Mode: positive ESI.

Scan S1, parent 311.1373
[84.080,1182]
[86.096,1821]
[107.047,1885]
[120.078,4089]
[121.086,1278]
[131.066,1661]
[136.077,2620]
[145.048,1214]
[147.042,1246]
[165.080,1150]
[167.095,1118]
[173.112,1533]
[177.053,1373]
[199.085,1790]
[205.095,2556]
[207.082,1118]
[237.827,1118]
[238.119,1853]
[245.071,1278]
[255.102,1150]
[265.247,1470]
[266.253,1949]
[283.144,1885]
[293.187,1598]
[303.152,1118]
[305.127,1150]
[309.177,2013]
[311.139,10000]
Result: Best ion formula, uncertain: C18H19N2O3+. A better scan would help confirm this. RT 2.9 min.

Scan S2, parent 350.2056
[86.096,4028] [C5H12N+]
[96.089,922]
[110.069,1019] [C5H8N3+]
[116.072,1262]
[120.080,4612] [C8H10N+]
[132.044,1068] [C8H6NO+]
[136.077,1699]
[143.116,1044] [C7H15N2O+]
[152.067,1213]
[157.133,10000] [C8H17N2O+]
[166.086,2208] [C9H12NO2+]
[183.101,1602] [C10H15O3+]
[185.126,6553] [C9H17N2O2+]
[202.105,971] [C9H16NO4+]
[213.097,947]
[218.976,995]
[228.141,947]
[229.081,1456]
[237.134,947]
[293.120,1044]
[322.811,1044]
[324.158,1019]
[329.059,1068]
[332.197,1165] [C18H26N3O3+ loss of H2O]
[342.425,995]
[346.049,995]
[347.214,1456]
[350.206,2233] [C18H28N3O4+ precursor]
Result: Likely formula C18H27N3O4 ([M+H]+, ion C18H28N3O4+). Estimated probability 0.82. RT 2.8 min.
Structure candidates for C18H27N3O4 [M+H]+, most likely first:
  Leu-Ala-Phe, CC(C)CC(N)C(=O)NC(C)C(=O)NC(Cc1ccccc1)C(=O)O 0.20
  Ala-Leu-Phe, CC(C)CC(NC(=O)C(C)N)C(=O)NC(Cc1ccccc1)C(=O)O 0.18
  Ala-Ile-Phe, CCC(C)C(NC(=O)C(C)N)C(=O)NC(Cc1ccccc1)C(=O)O 0.09
  Ile-Ala-Phe, CCC(C)C(N)C(=O)NC(C)C(=O)NC(Cc1ccccc1)C(=O)O 0.06
  not listed 0.47

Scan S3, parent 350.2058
[84.083,742]
[86.096,3416] [C5H12N+]
[120.080,10000] [C8H10N+]
[121.083,1395]
[129.103,1221]
[130.063,2559] [C9H8N+]
[131.067,814]
[132.086,959]
[143.117,712] [C7H15N2O+]
[146.058,1700] [C9H8NO+]
[153.049,654]
[165.098,668]
[170.063,858]
[175.119,1075]
[183.149,654] [C10H19N2O+]
[191.086,756] [C15H11+]
[191.115,3765] [C11H15N2O+]
[194.117,1105] [C11H16NO2+]
[205.132,1133] [C12H17N2O+]
[207.078,683] [C15H11O+]
[219.111,4492] [C12H15N2O2+]
[220.111,1177] [C16H14N+]
[229.124,872]
[279.166,1294] [C15H23N2O3+ loss of C3H5NO]
[320.077,742]
[331.111,1163]
[334.202,901]
[350.204,1192] [C18H28N3O4+ precursor]
Result: Best ion formula, uncertain: C18H28N3O4+. Estimated probability 0.60. RT 2.9 min.
Structure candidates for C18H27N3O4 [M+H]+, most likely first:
  Ala-Phe-Leu, CC(C)CC(NC(=O)C(Cc1ccccc1)NC(=O)C(C)N)C(=O)O 0.19
  Ala-Phe-Ile, CCC(C)C(NC(=O)C(Cc1ccccc1)NC(=O)C(C)N)C(=O)O 0.06
  Phe-Ala-Ile, CCC(C)C(NC(=O)C(C)NC(=O)C(N)Cc1ccccc1)C(=O)O 0.03
  not listed 0.72

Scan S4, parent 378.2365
[86.096,3486] [C5H12N+]
[120.080,379]
[166.086,1127] [C9H12NO2+]
[185.163,4497] [C10H21N2O+]
[186.166,463]
[213.157,10000] [C11H21N2O2+]
[214.160,989]
[217.133,511] [C13H17N2O+]
[245.132,442] [C19H17+]
[265.155,809]
[376.217,881]
[378.232,2771] [C20H32N3O4+ precursor]
Result: Likely formula C20H31N3O4 ([M+H]+, ion C20H32N3O4+). Estimated probability 0.71. RT 3.0 min.
Structure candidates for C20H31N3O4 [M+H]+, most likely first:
  Ile-Val-Phe, CCC(C)C(N)C(=O)NC(C(=O)NC(Cc1ccccc1)C(=O)O)C(C)C 0.04
  Val-Ile-Phe, CCC(C)C(NC(=O)C(N)C(C)C)C(=O)NC(Cc1ccccc1)C(=O)O 0.04
  Val-Leu-Phe, CC(C)CC(NC(=O)C(N)C(C)C)C(=O)NC(Cc1ccccc1)C(=O)O 0.03
  not listed 0.89

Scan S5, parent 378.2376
[86.096,4827] [C5H12N+]
[87.102,471]
[120.079,971] [C8H10N+]
[166.084,704] [C9H12NO2+]
[172.113,488]
[180.105,308]
[185.162,5679] [C10H21N2O+]
[186.158,471] [C9H20N3O+]
[213.075,366]
[213.158,10000] [C11H21N2O2+]
[214.158,1431] [C15H20N+]
[217.136,808]
[229.141,302]
[243.048,442]
[245.124,773] [C14H17N2O2+]
[246.177,302]
[263.138,343]
[265.156,1267] [C19H21O+]
[279.172,622]
[331.221,372]
[376.182,471]
[376.213,779]
[378.236,3169] [C20H32N3O4+ precursor]
Result: Tentatively Val-Leu-Phe, CC(C)CC(NC(=O)C(N)C(C)C)C(=O)NC(Cc1ccccc1)C(=O)O or a related isomer (C20H31N3O4, [M+H]+). Estimated probability 0.51. RT 3.0 min.
Structure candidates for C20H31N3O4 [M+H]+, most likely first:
  Leu-Val-Phe, CC(C)CC(N)C(=O)NC(C(=O)NC(Cc1ccccc1)C(=O)O)C(C)C 0.15
  Ile-Val-Phe, CCC(C)C(N)C(=O)NC(C(=O)NC(Cc1ccccc1)C(=O)O)C(C)C 0.08
  Val-Ile-Phe, CCC(C)C(NC(=O)C(N)C(C)C)C(=O)NC(Cc1ccccc1)C(=O)O 0.05
  Val-Leu-Phe, CC(C)CC(NC(=O)C(N)C(C)C)C(=O)NC(Cc1ccccc1)C(=O)O 0.04
  not listed 0.68

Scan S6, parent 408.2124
[84.081,3550] [C5H10N+]
[86.096,10000] [C5H12N+]
[116.069,2328] [C5H10NO2+]
[120.081,4885] [C8H10N+]
[129.101,4236] [C6H13N2O+]
[132.099,4426] [C6H14NO2+]
[136.073,2710]
[157.081,2520]
[166.083,3281]
[183.122,2137]
[199.181,2939]
[201.122,2175] [C9H17N2O3+]
[209.090,2710] [C10H13N2O3+]
[215.119,2213]
[229.149,4619]
[243.132,9731] [C11H19N2O4+]
[253.062,2023]
[277.116,3931] [C14H17N2O4+]
[277.149,2213]
[287.149,2100]
[294.154,2023]
[344.198,2710]
[357.232,2556]
[389.218,2864]
[390.199,2328] [C20H28N3O5+ loss of H2O]
[405.772,2520]
[406.275,2100]
[408.210,4504] [C20H30N3O6+ precursor]
Result: Likely formula C20H29N3O6 ([M+H]+, ion C20H30N3O6+). A better scan would help confirm this. Estimated probability 0.81. RT 2.9 min.
Structure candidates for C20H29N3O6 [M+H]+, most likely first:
  Glu-Leu-Phe, CC(C)CC(NC(=O)C(N)CCC(=O)O)C(=O)NC(Cc1ccccc1)C(=O)O 0.05
  Leu-Glu-Phe, CC(C)CC(N)C(=O)NC(CCC(=O)O)C(=O)NC(Cc1ccccc1)C(=O)O 0.05
  Glu-Ile-Phe, CCC(C)C(NC(=O)C(N)CCC(=O)O)C(=O)NC(Cc1ccccc1)C(=O)O 0.04
  Ile-Glu-Phe, CCC(C)C(N)C(=O)NC(CCC(=O)O)C(=O)NC(Cc1ccccc1)C(=O)O 0.03
  not listed 0.83

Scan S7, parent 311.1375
[83.088,640]
[86.099,1476]
[97.099,557] [C7H13+]
[107.051,2573]
[113.038,1131] [C9H5+]
[114.043,623]
[120.080,6899] [C8H10N+]
[121.100,688] [C9H13+]
[129.100,1049] [C6H13N2O+]
[132.102,820]
[136.074,4263] [C8H10NO+]
[155.084,901] [C12H11+]
[155.101,541]
[166.090,1049]
[175.114,574]
[193.052,656]
[194.113,721]
[205.095,3623] [C11H13N2O2+]
[226.106,557]
[238.120,1066] [C16H16NO+ loss of C2H3NO2]
[247.237,705]
[264.109,688]
[264.147,705]
[285.076,705]
[289.191,557]
[291.174,557]
[309.184,1246]
[311.138,10000] [C18H19N2O3+ precursor]
Result: Likely formula C18H18N2O3 ([M+H]+, ion C18H19N2O3+). Estimated probability 0.86. RT 2.9 min.
Structure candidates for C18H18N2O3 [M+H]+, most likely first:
  cyclo(L-Tyr-Phe), O=C1NC(Cc2ccc(O)cc2)C(=O)NC1Cc1ccccc1 0.38
  not listed 0.62

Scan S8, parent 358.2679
[84.080,815] [C5H10N+]
[86.096,8960] [C5H12N+]
[87.099,513]
[116.070,1205] [C5H10NO2+]
[120.079,1484] [C8H10N+]
[129.101,1261] [C6H13N2O+]
[132.081,558] [C9H10N+]
[132.101,513] [C6H14NO2+]
[142.121,681] [C8H16NO+]
[186.050,469]
[199.179,10000] [C11H23N2O+]
[200.185,1384]
[201.122,469] [C9H17N2O3+]
[209.145,457]
[215.115,759]
[227.140,614] [C11H19N2O3+]
[227.173,9922] [C12H23N2O2+]
[228.174,2344]
[229.129,580]
[245.185,1630] [C12H25N2O3+]
[246.190,536]
[265.256,714]
[306.703,558]
[341.243,469] [C18H33N2O4+ loss of NH3]
[356.195,636]
[356.238,781]
[356.672,636]
[358.269,4419] [C18H36N3O4+ precursor]
Result: Likely formula C18H35N3O4 ([M+H]+, ion C18H36N3O4+). Estimated probability 0.96. RT 3.0 min.
Structure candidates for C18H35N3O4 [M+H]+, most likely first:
  Leu-leu-leu, CC(C)CC(N)C(=O)NC(CC(C)C)C(=O)NC(CC(C)C)C(=O)O 0.14
  Ile-Ile-Ile, CCC(C)C(N)C(=O)NC(C(=O)NC(C(=O)O)C(C)CC)C(C)CC 0.04
  Ile-Leu-Leu, CCC(C)C(N)C(=O)NC(CC(C)C)C(=O)NC(CC(C)C)C(=O)O 0.03
  Leu-Ile-Leu, CCC(C)C(NC(=O)C(N)CC(C)C)C(=O)NC(CC(C)C)C(=O)O 0.03
  not listed 0.76

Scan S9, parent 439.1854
[86.097,5965] [C5H12N+]
[101.070,6642] [C4H9N2O+]
[120.079,4733] [C8H10N+]
[129.101,2730] [C6H13N2O+]
[143.118,7514] [C7H15N2O+]
[144.119,1980]
[147.042,7464] [C9H7O2+]
[166.085,1957] [C9H12NO2+]
[171.112,3405] [C8H15N2O2+]
[173.127,3164] [C8H17N2O2+]
[175.120,2801] [C11H15N2+]
[197.126,2705] [C10H17N2O2+]
[201.054,5894] [C12H9O3+]
[204.102,3647] [C12H14NO2+]
[229.156,2609] [C16H21O+]
[256.061,3164]
[275.178,2343] [C21H23+]
[292.202,6592] [C21H26N+]
[299.170,2270]
[323.089,2584] [C19H15O5+]
[343.193,2657]
[352.201,4298]
[423.165,1907]
[428.261,7365]
[437.178,2318]
[437.216,3066]
[437.260,6471]
[439.186,10000] [C24H27N2O6+ precursor]
Result: Best ion formula, uncertain: C24H27N2O6+. A better scan would help confirm this. Estimated probability 0.73. RT 2.9 min.

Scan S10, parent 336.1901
[86.096,10000] [C5H12N+]
[87.101,3140]
[101.071,1488] [C4H9N2O+]
[104.052,2603]
[110.069,2148] [C5H8N3+]
[112.080,1447]
[116.071,1488] [C5H10NO2+]
[120.079,6406] [C8H10N+]
[130.087,1653]
[143.118,4751] [C7H15N2O+]
[154.099,1694]
[166.082,2231] [C4H12N3O4+]
[171.110,2976] [C8H15N2O2+]
[172.037,1447] [C10H6NO2+]
[180.097,2396] [C5H14N3O4+]
[191.085,2935] [C15H11+]
[208.062,1528]
[209.059,1570]
[215.135,1694] [C10H19N2O3+]
[251.152,1942]
[283.162,1364] [C14H23N2O4+ loss of C3H3N]
[303.196,2356]
[320.103,1447]
[326.143,1405]
[331.118,1859]
[334.120,1653]
[334.172,3472]
[334.246,1447]
Result: Best ion formula, uncertain: C17H26N3O4+. Estimated probability 0.58. RT 2.9 min.
Structure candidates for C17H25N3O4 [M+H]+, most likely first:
  Gly-Leu-Phe, CC(C)CC(NC(=O)CN)C(=O)NC(Cc1ccccc1)C(=O)O 0.38
  Leu-Gly-Phe, CC(C)CC(N)C(=O)NCC(=O)NC(Cc1ccccc1)C(=O)O 0.05
  not listed 0.57

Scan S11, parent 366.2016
[86.096,10000] [C5H12N+]
[88.042,1270]
[110.076,1052]
[116.067,1488]
[120.079,2063] [C8H10N+]
[130.064,972] [C9H8N+]
[131.082,2639]
[143.085,1111] [C11H11+]
[143.116,1687] [C7H15N2O+]
[153.069,992] [C12H9+]
[159.076,4465] [C6H11N2O3+]
[166.085,2084] [C9H12NO2+]
[173.127,6865] [C8H17N2O2+]
[174.130,1290]
[201.120,7261] [C9H17N2O3+]
[205.098,1488] [C16H13+]
[209.140,972]
[210.106,933] [C6H16N3O5+]
[213.132,933]
[214.124,1310]
[229.153,1746] [C11H21N2O3+]
[230.145,1012]
[231.106,972]
[272.168,3076]
[329.200,1111]
[331.660,1012]
[344.176,992]
[364.213,4980]
Result: Best ion formula, uncertain: C18H28N3O5+. Estimated probability 0.58. RT 2.8 min.
Structure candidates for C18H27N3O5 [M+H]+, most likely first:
  Leu-Ser-Phe, CC(C)CC(N)C(=O)NC(CO)C(=O)NC(Cc1ccccc1)C(=O)O 0.14
  Ser-Leu-Phe, CC(C)CC(NC(=O)C(N)CO)C(=O)NC(Cc1ccccc1)C(=O)O 0.12
  Ser-Ile-Phe, CCC(C)C(NC(=O)C(N)CO)C(=O)NC(Cc1ccccc1)C(=O)O 0.11
  CC(C)CC(NC(=O)C(O)CN)C(=O)NC(Cc1ccccc1)C(=O)O 0.06
  Ile-Ser-Phe, CCC(C)C(N)C(=O)NC(CO)C(=O)NC(Cc1ccccc1)C(=O)O 0.04
  not listed 0.53

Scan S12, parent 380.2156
[86.096,5957] [C5H12N+]
[101.069,1039] [C4H9N2O+]
[116.070,1142] [C5H10NO2+]
[120.078,4275] [C8H10N+]
[132.098,937]
[136.073,834]
[142.123,1215]
[143.120,776]
[166.084,1288] [C9H12NO2+]
[187.141,8813] [C9H19N2O2+]
[188.147,952]
[215.137,10000] [C10H19N2O3+]
[216.136,1625] [C14H18NO+]
[221.124,1464]
[229.122,805] [C15H17O2+]
[233.162,1069] [C14H21N2O+]
[235.109,937] [C17H15O+]
[249.128,1991] [C18H17O+]
[261.159,1010] [C15H21N2O2+]
[265.153,1420] [C14H21N2O3+]
[279.166,805] [C15H23N2O3+]
[339.124,893]
[346.208,849]
[378.182,908]
[378.202,1288]
[378.679,820]
[378.697,878]
[380.215,2737] [C19H30N3O5+ precursor]
Result: Likely formula C19H29N3O5 ([M+H]+, ion C19H30N3O5+). A better scan would help confirm this. Estimated probability 0.84. RT 2.9 min.

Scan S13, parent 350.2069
[86.097,10000] [C5H12N+]
[87.099,1864]
[114.068,1417]
[120.080,7085] [C8H10N+]
[129.103,2257]
[138.062,1365]
[144.095,1339]
[157.132,4724] [C8H17N2O+]
[166.086,1155] [C9H12NO2+]
[173.129,1050]
[182.086,1129]
[185.128,5381] [C9H17N2O2+]
[186.137,1785]
[187.104,1444]
[201.085,1181] [C8H13N2O4+]
[235.108,1050]
[247.163,1129] [C11H23N2O4+]
[251.149,1890]
[323.162,2047]
[324.129,1102]
[328.181,1234]
[330.093,1207]
[331.128,2362]
[334.162,1129]
[347.836,1234]
[348.145,1312]
[348.194,3176]
[348.222,1732]
Result: Best ion formula, uncertain: C18H28N3O4+. Estimated probability 0.59. RT 2.9 min.
Structure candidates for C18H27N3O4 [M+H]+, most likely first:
  Ala-Leu-Phe, CC(C)CC(NC(=O)C(C)N)C(=O)NC(Cc1ccccc1)C(=O)O 0.15
  Leu-Ala-Phe, CC(C)CC(N)C(=O)NC(C)C(=O)NC(Cc1ccccc1)C(=O)O 0.10
  Ala-Ile-Phe, CCC(C)C(NC(=O)C(C)N)C(=O)NC(Cc1ccccc1)C(=O)O 0.06
  Ile-Ala-Phe, CCC(C)C(N)C(=O)NC(C)C(=O)NC(Cc1ccccc1)C(=O)O 0.04
  not listed 0.65

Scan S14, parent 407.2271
[84.080,1801] [C5H10N+]
[86.095,3555] [C5H12N+]
[120.080,4597] [C8H10N+]
[129.097,1635]
[137.056,1659] [C3H9N2O4+]
[161.059,1422] [C10H9O2+]
[166.085,7251] [C9H12NO2+]
[167.087,2062]
[169.132,1707] [C9H17N2O+]
[173.126,1801] [C8H17N2O2+]
[178.086,1493] [C10H12NO2+]
[196.145,1588]
[197.129,4692] [C10H17N2O2+]
[199.104,1516]
[201.123,2275] [C9H17N2O3+]
[214.143,1445] [C11H20NO3+]
[215.136,2062] [C10H19N2O3+]
[229.156,2157] [C16H21O+]
[242.149,3269]
[253.160,1825]
[263.174,1564] [C15H23N2O2+]
[277.112,1422]
[353.921,1375]
[389.213,4502] [C20H29N4O4+ loss of H2O]
[404.721,1422]
[405.127,1635]
[405.212,3105]
[407.226,10000] [C20H31N4O5+ precursor]
Result: Best ion formula, uncertain: C20H31N4O5+. Estimated probability 0.61. RT 2.9 min.
Structure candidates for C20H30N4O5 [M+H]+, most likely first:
  Gln-Ile-Phe, CCC(C)C(NC(=O)C(N)CCC(N)=O)C(=O)NC(Cc1ccccc1)C(=O)O 0.10
  Leu-Gln-Phe, CC(C)CC(N)C(=O)NC(CCC(N)=O)C(=O)NC(Cc1ccccc1)C(=O)O 0.06
  Gln-Leu-Phe, CC(C)CC(NC(=O)C(N)CCC(N)=O)C(=O)NC(Cc1ccccc1)C(=O)O 0.05
  not listed 0.79

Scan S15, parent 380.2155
[86.096,4700] [C5H12N+]
[87.098,688]
[104.053,988]
[116.069,718] [C5H10NO2+]
[120.081,4746] [C8H10N+]
[129.101,1093] [C6H13N2O+]
[166.085,1512] [C9H12NO2+]
[169.091,718]
[171.073,1018]
[176.104,688]
[187.142,10000] [C9H19N2O2+]
[188.141,793] [C13H18N+]
[206.116,659] [C12H16NO2+]
[215.136,7007] [C10H19N2O3+]
[216.144,1362]
[221.121,644]
[233.163,1572] [C14H21N2O+]
[249.118,1527]
[250.075,958]
[261.155,1407]
[262.166,778]
[265.147,748]
[273.138,644]
[372.672,674]
[378.095,869]
[378.140,734]
[378.235,2006]
[380.218,4731] [C19H30N3O5+ precursor]
Result: Likely formula C19H29N3O5 ([M+H]+, ion C19H30N3O5+). A better scan would help confirm this. Estimated probability 0.75. RT 2.9 min.
Structure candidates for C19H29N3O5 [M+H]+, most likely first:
  Thr-Leu-Phe, CC(C)CC(NC(=O)C(N)C(C)O)C(=O)NC(Cc1ccccc1)C(=O)O 0.16
  Thr-Ile-Phe, CCC(C)C(NC(=O)C(N)C(C)O)C(=O)NC(Cc1ccccc1)C(=O)O 0.14
  Leu-Thr-Phe, CC(C)CC(N)C(=O)NC(C(=O)NC(Cc1ccccc1)C(=O)O)C(C)O 0.03
  not listed 0.67

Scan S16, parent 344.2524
[84.082,1000]
[86.096,4934] [C5H12N+]
[104.053,766]
[120.079,1831] [C8H10N+]
[129.103,1078]
[132.080,662] [C9H10N+]
[156.074,948]
[173.122,598]
[183.065,533] [C9H11O4+]
[185.163,6777] [C10H21N2O+]
[186.164,714]
[199.105,714] [C9H15N2O3+]
[211.138,545]
[213.158,10000] [C11H21N2O2+]
[214.159,1052]
[218.121,584]
[231.172,1857] [C16H23O+]
[249.097,545]
[276.126,675]
[283.138,688]
[291.184,637]
[293.062,545]
[326.233,623]
[327.143,688]
[342.143,961]
[342.228,728]
[342.728,623]
[344.250,3779] [C17H34N3O4+ precursor]
Result: Likely formula C17H33N3O4 ([M+H]+, ion C17H34N3O4+). A better scan would help confirm this. Estimated probability 0.72. RT 2.9 min.
Structure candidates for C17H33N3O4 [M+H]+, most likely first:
  Val-Ile-Ile, CCC(C)C(NC(=O)C(NC(=O)C(N)C(C)C)C(C)CC)C(=O)O 0.25
  Val-Ile-Leu, CCC(C)C(NC(=O)C(N)C(C)C)C(=O)NC(CC(C)C)C(=O)O 0.05
  Ile-Val-Ile, CCC(C)C(N)C(=O)NC(C(=O)NC(C(=O)O)C(C)CC)C(C)C 0.03
  Ile-Val-Leu, CCC(C)C(N)C(=O)NC(C(=O)NC(CC(C)C)C(=O)O)C(C)C 0.03
  Leu-Val-Ile, CCC(C)C(NC(=O)C(NC(=O)C(N)CC(C)C)C(C)C)C(=O)O 0.03
  not listed 0.61

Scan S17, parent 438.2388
[86.097,1052] [C5H12N+]
[101.069,349] [C4H9N2O+]
[119.049,300] [C8H7O+ (piece *C=Cc1ccc(O)cc1)]
[120.078,653]
[129.101,765] [C6H13N2O+]
[143.117,567] [C7H15N2O+]
[147.043,3130] [C9H7O2+ coumaroyl acylium]
[148.045,412]
[169.130,333] [C9H17N2O+]
[204.100,2179] [C12H14NO2+ (piece *CCCNC(=O)C=Cc1ccc(O)cc1)]
[205.105,439]
[213.121,330] [C10H17N2O3+]
[221.125,300] [C12H17N2O2+ (piece *NCCCNC(=O)C=Cc1ccc(O)cc1)]
[229.155,537]
[274.184,439]
[275.173,491] [C16H23N2O2+]
[275.189,462]
[292.198,2301] [C16H26N3O2+]
[293.206,775]
[299.172,448] [C18H23N2O2+]
[323.094,521]
[352.195,379]
[422.154,379]
[428.256,811]
[436.161,402]
[436.215,307]
[436.248,913]
[438.236,10000] [C25H32N3O4+ precursor]
Result: [M+H]+ of C25H31N3O4, probably Dicoumaroyl Spermidine, O=C(C=Cc1ccc(O)cc1)NCCCCNCCCNC(=O)C=Cc1ccc(O)cc1. Estimated probability 0.79. RT 2.9 min.
Structure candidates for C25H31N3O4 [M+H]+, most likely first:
  Dicoumaroyl Spermidine, O=C(C=Cc1ccc(O)cc1)NCCCCNCCCNC(=O)C=Cc1ccc(O)cc1 0.79
  not listed 0.21

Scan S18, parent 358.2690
[84.079,617] [C5H10N+]
[86.096,5947] [C5H12N+]
[87.098,359]
[116.069,476] [C5H10NO2+]
[129.100,500] [C6H13N2O+]
[173.062,375]
[195.138,508] [C12H19O2+]
[199.178,4917] [C11H23N2O+]
[200.149,375]
[200.183,1398]
[203.073,398]
[215.128,570] [C11H19O4+]
[227.173,10000] [C12H23N2O2+]
[228.177,1272]
[239.079,367]
[243.110,593]
[245.183,1320] [C12H25N2O3+]
[261.148,398]
[271.079,351]
[283.141,484]
[303.150,508]
[305.117,554]
[346.076,632]
[350.218,406]
[356.122,531]
[356.169,718]
[356.228,508]
[358.267,3264] [C18H36N3O4+ precursor]
Result: Likely formula C18H35N3O4 ([M+H]+, ion C18H36N3O4+). Estimated probability 0.95. RT 3.0 min.
Structure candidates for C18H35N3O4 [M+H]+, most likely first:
  Leu-leu-leu, CC(C)CC(N)C(=O)NC(CC(C)C)C(=O)NC(CC(C)C)C(=O)O 0.14
  Ile-Ile-Ile, CCC(C)C(N)C(=O)NC(C(=O)NC(C(=O)O)C(C)CC)C(C)CC 0.04
  Ile-Leu-Leu, CCC(C)C(N)C(=O)NC(CC(C)C)C(=O)NC(CC(C)C)C(=O)O 0.03
  Leu-Ile-Leu, CCC(C)C(NC(=O)C(N)CC(C)C)C(=O)NC(CC(C)C)C(=O)O 0.03
  not listed 0.76

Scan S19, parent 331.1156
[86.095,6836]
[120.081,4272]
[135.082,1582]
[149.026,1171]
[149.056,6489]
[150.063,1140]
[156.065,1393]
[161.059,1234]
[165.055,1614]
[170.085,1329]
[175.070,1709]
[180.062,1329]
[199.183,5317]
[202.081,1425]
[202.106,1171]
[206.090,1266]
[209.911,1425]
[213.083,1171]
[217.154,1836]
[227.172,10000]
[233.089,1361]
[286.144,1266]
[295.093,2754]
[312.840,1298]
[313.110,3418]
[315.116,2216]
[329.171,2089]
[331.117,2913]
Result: Neutral losses: 2 H2O to 295.093. Fragments with one fitting formula: 86.095 C5H12N+. RT 2.9 min.

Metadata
Organism: Mus musculus
MS platform: maXis
Study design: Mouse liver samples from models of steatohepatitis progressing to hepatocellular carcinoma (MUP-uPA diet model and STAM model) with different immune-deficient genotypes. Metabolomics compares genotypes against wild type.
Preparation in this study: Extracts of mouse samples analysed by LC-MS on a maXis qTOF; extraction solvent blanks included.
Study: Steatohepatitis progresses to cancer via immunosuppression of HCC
